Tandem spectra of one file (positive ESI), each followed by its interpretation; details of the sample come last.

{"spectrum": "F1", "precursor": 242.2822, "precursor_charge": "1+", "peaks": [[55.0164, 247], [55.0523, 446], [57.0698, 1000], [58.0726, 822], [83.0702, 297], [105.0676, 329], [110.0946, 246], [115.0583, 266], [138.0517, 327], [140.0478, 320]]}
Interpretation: Best ion formula, uncertain: C16H36N+. Much of the strong signal is not assigned to this ion. Observed at 169 s.

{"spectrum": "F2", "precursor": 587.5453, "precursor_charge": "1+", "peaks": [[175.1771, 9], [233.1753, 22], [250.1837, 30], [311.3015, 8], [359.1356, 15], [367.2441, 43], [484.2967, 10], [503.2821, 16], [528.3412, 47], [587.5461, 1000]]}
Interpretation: Composition C36H72N2NaO2+; not identified further. This ion alone may not settle the call. Observed at 178 s.

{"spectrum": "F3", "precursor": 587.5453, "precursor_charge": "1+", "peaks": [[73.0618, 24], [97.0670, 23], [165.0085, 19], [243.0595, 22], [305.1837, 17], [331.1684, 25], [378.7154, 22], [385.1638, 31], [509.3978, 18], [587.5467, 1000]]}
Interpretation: Composition C36H72N2NaO2+; not identified further. This ion alone may not settle the call. Observed at 172 s.

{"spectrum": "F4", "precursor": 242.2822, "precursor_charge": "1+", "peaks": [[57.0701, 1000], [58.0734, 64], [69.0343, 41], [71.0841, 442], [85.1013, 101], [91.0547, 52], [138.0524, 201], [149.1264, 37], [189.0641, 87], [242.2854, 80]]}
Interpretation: Composition C16H36N+; not identified further. A better scan would help confirm this. Confidence 0.98. Observed at 169 s.
Peaks: m/z 57.0701 C4H9+ loss of C12H27N | m/z 71.0841 C5H11+ loss of C11H25N | m/z 85.1013 C6H13+ loss of C10H23N | m/z 242.2854 precursor

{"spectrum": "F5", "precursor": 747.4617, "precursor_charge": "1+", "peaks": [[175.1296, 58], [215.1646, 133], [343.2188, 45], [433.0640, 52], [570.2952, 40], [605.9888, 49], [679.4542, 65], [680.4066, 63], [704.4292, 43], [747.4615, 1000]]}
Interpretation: Composition C40H68NaO11+; not identified further. A better scan would help confirm this. Observed at 166 s.

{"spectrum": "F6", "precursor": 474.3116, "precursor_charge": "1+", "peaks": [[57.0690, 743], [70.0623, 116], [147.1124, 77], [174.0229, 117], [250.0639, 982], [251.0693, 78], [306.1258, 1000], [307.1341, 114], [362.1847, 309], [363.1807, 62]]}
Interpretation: Likely formula C28H44NO3P ([M+H]+, ion C28H45NO3P+). Confidence 0.74. Observed at 177 s.
Peaks: m/z 57.0690 C4H9+ | m/z 306.1258 C16H21NO3P+ loss of C12H24 | m/z 362.1847 C20H29NO3P+ loss of C8H16
Possible structures for C28H44NO3P [M+H]+ (probability): CC(C)(C)c1ccc(OP(N)(=O)Oc2ccc(C(C)(C)C)cc2C(C)(C)C)c(C(C)(C)C)c1 (in silico) (0.18) | other (0.82)

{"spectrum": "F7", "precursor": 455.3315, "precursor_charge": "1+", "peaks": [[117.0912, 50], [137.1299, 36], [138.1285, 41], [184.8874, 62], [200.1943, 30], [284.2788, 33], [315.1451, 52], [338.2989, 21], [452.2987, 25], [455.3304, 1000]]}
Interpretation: Best ion formula, uncertain: C24H48NaO6+. A better scan would help confirm this. Observed at 171 s.

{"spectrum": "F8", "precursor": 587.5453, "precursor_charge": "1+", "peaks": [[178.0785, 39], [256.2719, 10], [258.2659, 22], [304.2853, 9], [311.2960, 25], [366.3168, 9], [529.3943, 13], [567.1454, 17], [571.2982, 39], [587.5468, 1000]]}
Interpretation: Best ion formula, uncertain: C36H72N2NaO2+. This ion alone may not settle the call. Observed at 175 s.

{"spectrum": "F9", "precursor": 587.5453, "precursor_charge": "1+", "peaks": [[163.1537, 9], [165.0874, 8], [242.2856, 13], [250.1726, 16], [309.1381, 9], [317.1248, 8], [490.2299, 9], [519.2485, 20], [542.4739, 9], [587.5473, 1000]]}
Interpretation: Best ion formula, uncertain: C36H72N2NaO2+. This ion alone may not settle the call. Observed at 170 s.

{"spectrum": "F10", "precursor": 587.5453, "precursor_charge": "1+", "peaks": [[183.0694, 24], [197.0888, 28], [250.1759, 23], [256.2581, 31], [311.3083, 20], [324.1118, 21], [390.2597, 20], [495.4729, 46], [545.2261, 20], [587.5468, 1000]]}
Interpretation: Composition C36H72N2NaO2+; not identified further. This ion alone may not settle the call. Observed at 170 s.

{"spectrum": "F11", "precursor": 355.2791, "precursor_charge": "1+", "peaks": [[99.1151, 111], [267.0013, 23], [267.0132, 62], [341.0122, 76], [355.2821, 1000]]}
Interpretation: Likely siloxane background ion. A better scan would help confirm this. Confidence 0.92. Observed at 167 s.

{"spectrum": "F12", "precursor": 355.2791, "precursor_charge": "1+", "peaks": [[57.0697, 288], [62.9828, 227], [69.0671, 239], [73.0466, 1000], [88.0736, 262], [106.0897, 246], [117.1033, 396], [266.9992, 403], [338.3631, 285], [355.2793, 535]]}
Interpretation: Likely siloxane background ion. A better scan would help confirm this. Confidence 0.93. Observed at 167 s.

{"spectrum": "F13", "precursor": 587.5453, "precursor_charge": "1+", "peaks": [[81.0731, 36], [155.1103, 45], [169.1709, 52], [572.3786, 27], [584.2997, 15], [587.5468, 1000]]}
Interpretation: Composition C36H72N2NaO2+; not identified further. This ion alone may not settle the call. Observed at 185 s.

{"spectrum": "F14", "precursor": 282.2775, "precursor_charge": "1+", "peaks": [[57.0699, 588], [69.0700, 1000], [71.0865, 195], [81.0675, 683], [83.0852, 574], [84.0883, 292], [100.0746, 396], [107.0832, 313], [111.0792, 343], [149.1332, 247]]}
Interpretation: Likely formula C18H35NO ([M+H]+, ion C18H36NO+). Confidence 0.78. Observed at 181 s.
Peaks: m/z 57.0699 C4H9+ | m/z 69.0700 C5H9+ | m/z 71.0865 C5H11+ | m/z 83.0852 C6H11+ loss of C12H25NO | m/z 100.0746 C5H10NO+ loss of C13H26 | m/z 111.0792 C7H11O+ loss of C11H25N | m/z 149.1332 C11H17+ loss of C7H19NO

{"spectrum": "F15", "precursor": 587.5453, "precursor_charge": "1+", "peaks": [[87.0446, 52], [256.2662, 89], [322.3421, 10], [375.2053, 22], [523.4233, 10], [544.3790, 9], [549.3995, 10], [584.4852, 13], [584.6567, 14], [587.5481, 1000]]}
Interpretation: Best ion formula, uncertain: C36H72N2NaO2+. This ion alone may not settle the call. Observed at 177 s.

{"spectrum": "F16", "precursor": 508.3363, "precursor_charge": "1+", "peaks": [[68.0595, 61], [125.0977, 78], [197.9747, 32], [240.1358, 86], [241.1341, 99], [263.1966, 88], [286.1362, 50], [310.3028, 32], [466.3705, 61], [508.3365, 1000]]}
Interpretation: Best ion formula, uncertain: C30H47NNaO4+. This ion alone may not settle the call. Observed at 180 s.

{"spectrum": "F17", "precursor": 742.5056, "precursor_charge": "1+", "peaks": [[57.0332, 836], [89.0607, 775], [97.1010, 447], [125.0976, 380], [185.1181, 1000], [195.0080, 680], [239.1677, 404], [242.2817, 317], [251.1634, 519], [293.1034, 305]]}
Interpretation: Best ion formula, uncertain: C40H72NO11+. A better scan would help confirm this. Confidence 0.77. Observed at 175 s.
Peaks: m/z 57.0332 C3H5O+ | m/z 97.1010 C7H13+ | m/z 185.1181 C10H17O3+ | m/z 242.2817 C16H36N+ | m/z 251.1634 C15H23O3+

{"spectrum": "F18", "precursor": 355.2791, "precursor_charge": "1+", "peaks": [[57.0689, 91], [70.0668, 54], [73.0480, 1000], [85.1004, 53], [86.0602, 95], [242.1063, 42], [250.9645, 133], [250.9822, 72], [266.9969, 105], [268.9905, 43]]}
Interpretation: Likely siloxane background ion. A better scan would help confirm this. Confidence 0.93. Observed at 164 s.

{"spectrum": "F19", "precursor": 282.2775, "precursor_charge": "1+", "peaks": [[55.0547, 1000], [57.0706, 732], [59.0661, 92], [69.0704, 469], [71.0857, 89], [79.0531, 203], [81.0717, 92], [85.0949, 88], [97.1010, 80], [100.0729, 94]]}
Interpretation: Composition C18H36NO+; not identified further. A better scan would help confirm this. Confidence 0.98. Observed at 180 s.
Peaks: m/z 55.0547 C4H7+ | m/z 57.0706 C4H9+ | m/z 69.0704 C5H9+ | m/z 71.0857 C5H11+ | m/z 79.0531 C6H7+ | m/z 97.1010 C7H13+ loss of C11H23NO

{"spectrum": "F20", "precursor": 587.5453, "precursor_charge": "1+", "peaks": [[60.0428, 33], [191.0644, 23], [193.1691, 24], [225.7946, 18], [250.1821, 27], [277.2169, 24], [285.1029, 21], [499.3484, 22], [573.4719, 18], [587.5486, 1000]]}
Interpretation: Composition C36H72N2NaO2+; not identified further. This ion alone may not settle the call. Observed at 168 s.

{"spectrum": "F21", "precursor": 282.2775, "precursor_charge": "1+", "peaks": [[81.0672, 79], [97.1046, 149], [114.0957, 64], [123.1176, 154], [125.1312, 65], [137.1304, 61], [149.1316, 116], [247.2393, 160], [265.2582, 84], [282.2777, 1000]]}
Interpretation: A weak lead: FA 18:1 amide, C18H35NO, [M+H]+. Observed at 181 s.

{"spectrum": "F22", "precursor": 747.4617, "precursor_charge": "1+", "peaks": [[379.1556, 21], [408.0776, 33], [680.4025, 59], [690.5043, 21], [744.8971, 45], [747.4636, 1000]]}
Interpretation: Composition C40H68NaO11+; not identified further. A better scan would help confirm this. Observed at 166 s.

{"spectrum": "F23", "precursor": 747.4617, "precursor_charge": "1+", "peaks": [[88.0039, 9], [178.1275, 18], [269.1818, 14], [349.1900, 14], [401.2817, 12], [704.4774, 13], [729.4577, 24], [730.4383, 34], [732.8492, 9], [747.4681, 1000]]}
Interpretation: Composition C40H68NaO11+; not identified further. A better scan would help confirm this. Observed at 165 s.

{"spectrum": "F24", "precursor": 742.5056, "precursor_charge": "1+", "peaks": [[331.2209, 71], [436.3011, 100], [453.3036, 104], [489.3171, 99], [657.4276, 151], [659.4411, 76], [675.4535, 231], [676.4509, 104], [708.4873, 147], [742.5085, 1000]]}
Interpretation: Best ion formula, uncertain: C40H72NO11+. A better scan would help confirm this. Confidence 0.81. Observed at 166 s.
Peaks: m/z 453.3036 C22H45O9+ | m/z 657.4276 C39H61O8+ loss of CH11NO3 | m/z 659.4411 C35H63O11+ loss of C5H9N | m/z 742.5085 precursor

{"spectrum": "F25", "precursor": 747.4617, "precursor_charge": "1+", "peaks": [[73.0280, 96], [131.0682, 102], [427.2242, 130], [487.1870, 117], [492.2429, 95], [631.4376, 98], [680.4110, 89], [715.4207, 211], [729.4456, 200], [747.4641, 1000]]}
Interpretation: Composition C40H68NaO11+; not identified further. A better scan would help confirm this. Observed at 167 s.

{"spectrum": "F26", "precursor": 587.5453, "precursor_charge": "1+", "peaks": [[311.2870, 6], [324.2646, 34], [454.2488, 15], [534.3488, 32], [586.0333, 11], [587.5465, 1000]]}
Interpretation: Best ion formula, uncertain: C36H72N2NaO2+. This ion alone may not settle the call. Observed at 185 s.

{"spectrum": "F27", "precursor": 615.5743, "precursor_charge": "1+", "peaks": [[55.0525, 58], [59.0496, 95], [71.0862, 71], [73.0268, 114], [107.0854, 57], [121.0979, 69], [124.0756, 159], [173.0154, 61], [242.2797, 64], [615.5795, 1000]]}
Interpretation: Fragments with one fitting formula: 107.0854 C8H11+, 73.0268 C3H5O2+, 71.0862 C5H11+, 59.0496 C3H7O+, 55.0525 C4H7+. No formula scored well. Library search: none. Observed at 176 s.

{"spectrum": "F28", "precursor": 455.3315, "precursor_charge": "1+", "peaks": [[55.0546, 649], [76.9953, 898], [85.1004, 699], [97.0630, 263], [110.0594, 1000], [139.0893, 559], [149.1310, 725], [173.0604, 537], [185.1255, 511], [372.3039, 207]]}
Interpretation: Best ion formula, uncertain: C24H48NaO6+. A better scan would help confirm this. Much of the strong signal is not assigned to this ion. Observed at 171 s.

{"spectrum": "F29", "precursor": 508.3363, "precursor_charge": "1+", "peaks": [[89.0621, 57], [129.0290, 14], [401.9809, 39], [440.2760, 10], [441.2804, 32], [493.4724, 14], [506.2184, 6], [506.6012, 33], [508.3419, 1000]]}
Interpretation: Best ion formula, uncertain: C30H47NNaO4+. This ion alone may not settle the call. Observed at 180 s.

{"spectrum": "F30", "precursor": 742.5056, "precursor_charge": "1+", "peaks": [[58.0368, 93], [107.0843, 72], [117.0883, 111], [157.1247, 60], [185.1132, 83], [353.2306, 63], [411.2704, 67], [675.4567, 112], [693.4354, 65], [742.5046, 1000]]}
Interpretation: Best ion formula, uncertain: C40H72NO11+. A better scan would help confirm this. Observed at 175 s.

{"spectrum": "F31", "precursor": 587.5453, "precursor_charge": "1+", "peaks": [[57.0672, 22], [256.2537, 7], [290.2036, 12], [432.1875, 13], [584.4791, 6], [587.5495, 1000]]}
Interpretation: Best ion formula, uncertain: C36H72N2NaO2+. This ion alone may not settle the call. Observed at 180 s.

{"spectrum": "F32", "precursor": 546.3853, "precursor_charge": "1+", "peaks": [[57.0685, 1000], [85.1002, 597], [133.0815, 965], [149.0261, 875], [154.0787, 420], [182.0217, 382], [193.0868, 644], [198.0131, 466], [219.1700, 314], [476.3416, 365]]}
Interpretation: Likely formula C29H53N3O5 ([M+Na]+, ion C29H53N3NaO5+). A better scan would help confirm this. Confidence 0.81. Observed at 162 s.
Peaks: m/z 57.0685 C4H9+ | m/z 85.1002 C6H13+ | m/z 193.0868 C11H13O3+ | m/z 476.3416 C25H47N3NaO4+ loss of C4H6O

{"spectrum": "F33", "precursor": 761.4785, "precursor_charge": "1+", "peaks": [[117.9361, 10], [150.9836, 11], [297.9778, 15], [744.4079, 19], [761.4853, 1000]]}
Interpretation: Composition C41H70NaO11+; not identified further. This ion alone may not settle the call. Observed at 186 s.

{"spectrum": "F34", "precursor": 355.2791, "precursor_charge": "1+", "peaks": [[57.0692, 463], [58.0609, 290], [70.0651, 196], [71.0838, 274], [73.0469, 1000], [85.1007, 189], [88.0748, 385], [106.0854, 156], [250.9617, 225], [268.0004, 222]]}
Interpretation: Likely siloxane background ion. A better scan would help confirm this. Confidence 0.93. Observed at 167 s.

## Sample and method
Species: Antarctic bacteria
Instrument: Agilent QTOF
Treatment: sodium nitroprusside (SNP)
Medium: ISP4
Dataset: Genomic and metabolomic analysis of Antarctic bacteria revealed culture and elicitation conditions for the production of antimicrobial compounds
Keywords: Metabolome, Antarctic, Bacteria
